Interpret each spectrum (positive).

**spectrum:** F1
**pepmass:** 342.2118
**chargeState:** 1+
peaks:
> 59.0493 [100%] "C3H7O+"
> 72.0807 [5%]
> 79.0479 [5%]
> 84.0808 [6%]
> 97.9433 [5%]
> 99.0804 [26%] "C6H11O+"
> 117.0907 [40%] "C6H13O2+"
> 129.1025 [6%]
> 135.1010 [11%] "C6H15O3+"
> 142.0501 [6%]
> 159.0167 [11%]
> 315.2607 [6%]
//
Likely formula C14H28O8 ([M+NH4]+, ion C14H32NO8+). Retention 2.6 min.

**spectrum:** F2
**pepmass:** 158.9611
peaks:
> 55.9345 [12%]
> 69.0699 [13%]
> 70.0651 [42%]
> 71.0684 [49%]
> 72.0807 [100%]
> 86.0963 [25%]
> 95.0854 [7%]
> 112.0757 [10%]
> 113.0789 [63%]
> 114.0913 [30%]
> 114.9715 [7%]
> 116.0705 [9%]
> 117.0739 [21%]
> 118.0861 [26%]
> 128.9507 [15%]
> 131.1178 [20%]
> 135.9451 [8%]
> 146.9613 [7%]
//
Likely iron adduct ion: FeC3H5NO3+. This scan alone may not settle the call. Retention 2.5 min.

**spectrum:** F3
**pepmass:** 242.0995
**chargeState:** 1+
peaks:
> 84.0441 [3%] "C4H6NO+ loss of C5H11NaO4"
> 86.0963 [7%] "C5H12N+ loss of C4H5NaO5"
> 110.0601 [2%] "C6H8NO+ loss of C3H9NaO4"
> 112.0368 [11%] "C3H7NNaO2+ loss of C6H10O3"
> 129.0658 [1%]
> 141.9586 [1%]
> 153.0517 [10%] "C6H10NaO3+ loss of C3H7NO2"
> 159.0143 [1%]
> 159.9692 [2%]
> 171.0623 [1%] "C6H12NaO4+ loss of C3H5NO"
> 197.1279 [8%]
> 224.0885 [13%] "C9H15NNaO4+ loss of H2O"
> 225.1600 [7%]
> 242.0994 [100%] "precursor"
//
Likely pantothenic acid, CC(C)(CO)C(O)C(=O)NCCC(=O)O (C9H17NO5, [M+Na]+). Retention 2.6 min.
Ranked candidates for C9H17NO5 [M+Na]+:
- pantothenic acid, CC(C)(CO)C(O)C(=O)NCCC(=O)O (78%)
- none of these (22%)

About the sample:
Species: Nicotiana benthamiana
Mass spectrometer: Q Exactive
Genotype: transient expression of CYP719A26
Project: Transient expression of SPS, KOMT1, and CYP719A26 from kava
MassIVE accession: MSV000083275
